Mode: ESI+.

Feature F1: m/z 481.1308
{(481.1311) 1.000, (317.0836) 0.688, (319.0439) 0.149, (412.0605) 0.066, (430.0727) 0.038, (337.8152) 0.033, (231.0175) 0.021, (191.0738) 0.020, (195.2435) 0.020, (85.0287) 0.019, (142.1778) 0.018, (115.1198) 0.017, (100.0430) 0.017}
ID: Likely formula C20H26O12 ([M+Na]+, ion C20H26NaO12+). This scan alone may not settle the call. (p = 0.79). RT = 3.7 min.
Possible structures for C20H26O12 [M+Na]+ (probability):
COc1cc(C=CCO)cc(OC)c1OC1OC(COC(=O)CC(=O)O)C(O)C(O)C1O (in silico) 14%
not listed 86%
Peak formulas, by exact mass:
481.1311 = C20H26NaO12+ (precursor)
319.0439 = C13H12NaO8+ (C7H14O4 lost)
317.0836 = C11H18NaO9+ (C9H8O3 lost)

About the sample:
Sample origin: Squamellaria kajewskii
Instrument: Orbitrap Fusion
Material: flower
Setting: botanical garden, adult live plants
Title: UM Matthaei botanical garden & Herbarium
